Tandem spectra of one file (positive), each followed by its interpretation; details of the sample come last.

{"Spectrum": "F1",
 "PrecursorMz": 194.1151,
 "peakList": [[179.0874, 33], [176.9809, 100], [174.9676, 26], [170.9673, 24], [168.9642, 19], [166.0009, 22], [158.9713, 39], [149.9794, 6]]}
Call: Likely inorganic or metal-containing ion. A better scan would help confirm this. Retention 256 s.

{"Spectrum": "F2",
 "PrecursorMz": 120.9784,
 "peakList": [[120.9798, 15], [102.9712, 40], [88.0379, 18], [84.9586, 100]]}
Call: Likely inorganic or metal-containing ion. A better scan would help confirm this. Retention 331 s.

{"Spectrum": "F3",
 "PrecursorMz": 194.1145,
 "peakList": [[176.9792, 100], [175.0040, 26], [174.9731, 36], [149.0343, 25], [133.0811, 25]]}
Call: Likely inorganic or metal-containing ion. A better scan would help confirm this. Retention 297 s.

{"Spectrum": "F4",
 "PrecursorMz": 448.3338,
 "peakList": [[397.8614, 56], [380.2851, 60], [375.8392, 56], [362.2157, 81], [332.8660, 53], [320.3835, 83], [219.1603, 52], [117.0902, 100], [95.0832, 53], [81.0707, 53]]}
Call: Fragments with one fitting formula: 81.0707 C6H9+. No confident formula. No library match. Retention 318 s.

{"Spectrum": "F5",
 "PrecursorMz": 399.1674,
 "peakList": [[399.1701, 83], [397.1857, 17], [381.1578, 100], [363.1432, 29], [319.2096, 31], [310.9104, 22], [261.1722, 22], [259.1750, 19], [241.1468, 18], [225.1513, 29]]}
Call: Mass differences fit H2O to 381.1578, 2 H2O to 363.1432, SO3 to 319.2096. No confident formula. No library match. Retention 363 s.

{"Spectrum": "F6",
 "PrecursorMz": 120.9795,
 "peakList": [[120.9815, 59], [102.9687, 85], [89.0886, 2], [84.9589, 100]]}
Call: Likely calcium adduct ion: CaCH5O4+. A better scan would help confirm this. Retention 256 s.

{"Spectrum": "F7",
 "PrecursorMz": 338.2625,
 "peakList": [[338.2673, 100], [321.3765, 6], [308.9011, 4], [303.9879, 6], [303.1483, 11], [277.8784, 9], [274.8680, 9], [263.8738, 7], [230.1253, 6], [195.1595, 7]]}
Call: Best ion formula, uncertain: C18H37NNaO3+. This ion alone may not settle the call. Retention 290 s.

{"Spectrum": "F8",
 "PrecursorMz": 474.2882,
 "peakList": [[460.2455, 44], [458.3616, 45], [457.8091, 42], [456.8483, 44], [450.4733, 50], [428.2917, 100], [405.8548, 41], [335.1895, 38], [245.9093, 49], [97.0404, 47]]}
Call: Fragments with one fitting formula: 97.0404 C4H5N2O+. No confident formula. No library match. Retention 271 s.

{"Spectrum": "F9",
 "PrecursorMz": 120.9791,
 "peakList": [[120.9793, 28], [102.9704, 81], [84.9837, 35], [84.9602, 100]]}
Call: Likely inorganic or metal-containing ion. A better scan would help confirm this. Retention 335 s.

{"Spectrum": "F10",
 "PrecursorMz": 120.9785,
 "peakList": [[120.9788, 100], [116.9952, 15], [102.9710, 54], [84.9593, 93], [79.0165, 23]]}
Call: Likely inorganic or metal-containing ion. A better scan would help confirm this. Retention 299 s.

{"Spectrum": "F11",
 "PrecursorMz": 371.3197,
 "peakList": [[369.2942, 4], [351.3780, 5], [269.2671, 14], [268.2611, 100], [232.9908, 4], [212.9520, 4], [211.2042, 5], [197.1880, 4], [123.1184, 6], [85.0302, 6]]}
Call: Fragments with one fitting formula: 123.1184 C9H15+, 85.0302 C4H5O2+. No confident formula. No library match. Retention 315 s.

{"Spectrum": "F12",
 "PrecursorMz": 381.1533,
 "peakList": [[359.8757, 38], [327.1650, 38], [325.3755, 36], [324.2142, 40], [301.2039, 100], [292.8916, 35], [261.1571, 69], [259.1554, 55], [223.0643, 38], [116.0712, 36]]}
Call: Fragments with one fitting formula: 116.0712 C5H10NO2+. No confident formula. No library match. Retention 363 s.

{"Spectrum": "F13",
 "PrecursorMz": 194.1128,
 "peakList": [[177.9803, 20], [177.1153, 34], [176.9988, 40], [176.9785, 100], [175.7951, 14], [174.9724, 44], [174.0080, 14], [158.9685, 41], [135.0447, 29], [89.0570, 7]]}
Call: Likely inorganic or metal-containing ion. A better scan would help confirm this. Retention 272 s.

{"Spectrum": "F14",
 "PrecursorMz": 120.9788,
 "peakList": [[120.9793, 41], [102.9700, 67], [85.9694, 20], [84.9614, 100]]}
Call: Likely inorganic or metal-containing ion. Retention 258 s.

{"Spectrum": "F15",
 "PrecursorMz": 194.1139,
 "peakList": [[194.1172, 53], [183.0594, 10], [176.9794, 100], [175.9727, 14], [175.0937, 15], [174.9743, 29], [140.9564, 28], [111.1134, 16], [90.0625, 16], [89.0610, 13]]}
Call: Likely inorganic or metal-containing ion. A better scan would help confirm this. Retention 285 s.

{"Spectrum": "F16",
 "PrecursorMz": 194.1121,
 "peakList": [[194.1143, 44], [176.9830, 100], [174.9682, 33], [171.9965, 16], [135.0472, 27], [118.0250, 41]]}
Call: Likely inorganic or metal-containing ion. A better scan would help confirm this. Retention 300 s.

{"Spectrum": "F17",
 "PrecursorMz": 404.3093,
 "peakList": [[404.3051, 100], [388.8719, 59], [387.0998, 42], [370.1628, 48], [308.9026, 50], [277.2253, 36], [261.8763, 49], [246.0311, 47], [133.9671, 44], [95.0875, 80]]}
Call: Fragments with one fitting formula: 95.0875 C7H11+. No confident formula. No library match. Retention 376 s.

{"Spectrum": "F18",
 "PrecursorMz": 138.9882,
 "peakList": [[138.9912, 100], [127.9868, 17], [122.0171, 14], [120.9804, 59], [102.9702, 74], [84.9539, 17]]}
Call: Likely inorganic or metal-containing ion. A better scan would help confirm this. Retention 260 s.

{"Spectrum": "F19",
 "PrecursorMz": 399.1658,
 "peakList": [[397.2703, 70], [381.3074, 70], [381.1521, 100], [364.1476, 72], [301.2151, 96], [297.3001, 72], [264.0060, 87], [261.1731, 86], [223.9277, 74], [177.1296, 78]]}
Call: Mass differences fit H2O to 381.1521. No confident formula. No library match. Retention 362 s.

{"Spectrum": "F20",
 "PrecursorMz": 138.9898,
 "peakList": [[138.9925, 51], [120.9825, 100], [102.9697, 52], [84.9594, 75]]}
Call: Likely calcium adduct ion: CaCH7O5+. Retention 299 s.

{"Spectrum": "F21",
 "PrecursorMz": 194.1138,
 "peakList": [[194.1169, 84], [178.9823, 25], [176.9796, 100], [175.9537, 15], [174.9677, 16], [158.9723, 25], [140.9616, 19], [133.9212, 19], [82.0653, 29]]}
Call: Likely inorganic or metal-containing ion. A better scan would help confirm this. Retention 301 s.

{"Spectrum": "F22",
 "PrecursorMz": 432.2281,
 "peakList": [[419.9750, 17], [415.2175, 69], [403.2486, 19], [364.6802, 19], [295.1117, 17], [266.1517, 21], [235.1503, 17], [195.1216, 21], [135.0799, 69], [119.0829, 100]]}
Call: Best ion formula, uncertain: C21H30N5O5+. This spectrum alone may not be enough to confirm it. Retention 312 s.
Peak assignments: 119.0829 C4H11N2O2+; 135.0799 C9H11O+; 235.1503 C18H19+
Structure candidates for C21H29N5O5 [M+H]+, most likely first: CC(C)CC(NC(=O)C(N)CC(N)=O)C(=O)NC(Cc1c[nH]c2ccccc12)C(=O)O, p=10%; CCC(C)C(NC(=O)C(N)CC(N)=O)C(=O)NC(Cc1c[nH]c2ccccc12)C(=O)O, p=3%; something else, p=87%

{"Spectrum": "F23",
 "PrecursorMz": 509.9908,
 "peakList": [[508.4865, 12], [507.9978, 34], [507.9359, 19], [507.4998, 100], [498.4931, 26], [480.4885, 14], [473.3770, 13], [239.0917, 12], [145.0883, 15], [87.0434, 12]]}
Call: Fragments with one fitting formula: 87.0434 C4H7O2+. No confident formula. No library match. Retention 283 s.

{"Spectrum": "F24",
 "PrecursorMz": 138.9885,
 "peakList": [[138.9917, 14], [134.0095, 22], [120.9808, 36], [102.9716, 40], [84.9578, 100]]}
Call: Likely inorganic or metal-containing ion. Retention 372 s.

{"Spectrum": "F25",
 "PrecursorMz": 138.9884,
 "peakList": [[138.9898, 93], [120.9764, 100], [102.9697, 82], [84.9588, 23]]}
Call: Likely inorganic or metal-containing ion. A better scan would help confirm this. Retention 259 s.

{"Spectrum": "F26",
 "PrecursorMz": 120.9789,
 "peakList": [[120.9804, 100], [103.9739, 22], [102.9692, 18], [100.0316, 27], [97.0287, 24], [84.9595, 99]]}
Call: Likely inorganic or metal-containing ion. Retention 367 s.

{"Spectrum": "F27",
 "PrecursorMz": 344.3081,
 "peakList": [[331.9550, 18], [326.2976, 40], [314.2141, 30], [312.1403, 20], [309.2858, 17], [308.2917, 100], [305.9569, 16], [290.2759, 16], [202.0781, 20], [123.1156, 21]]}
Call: Mass differences fit H2O to 326.2976, 3 H2O to 290.2759. No confident formula. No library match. Retention 319 s.

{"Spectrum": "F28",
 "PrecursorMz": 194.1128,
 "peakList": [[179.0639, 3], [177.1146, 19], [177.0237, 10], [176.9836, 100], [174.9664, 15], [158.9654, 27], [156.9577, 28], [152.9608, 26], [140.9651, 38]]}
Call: Likely inorganic or metal-containing ion. Retention 276 s.

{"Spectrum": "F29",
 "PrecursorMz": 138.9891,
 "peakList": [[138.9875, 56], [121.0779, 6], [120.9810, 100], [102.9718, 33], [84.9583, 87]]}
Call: Likely calcium adduct ion: CaCH7O5+. Retention 374 s.

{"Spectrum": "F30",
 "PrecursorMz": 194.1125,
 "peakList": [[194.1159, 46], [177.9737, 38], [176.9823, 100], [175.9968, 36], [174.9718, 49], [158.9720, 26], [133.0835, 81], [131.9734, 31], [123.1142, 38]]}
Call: Likely inorganic or metal-containing ion. A better scan would help confirm this. Retention 267 s.

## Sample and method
Species: Homo sapiens
Mass spectrometer: maXis
Run details: method: C18 reverse phase, ESI positive, maXis; clinical group: healthy; extract: ethanol-water 1:1; material: facial skin swab
Data set: Shiseido skin samples
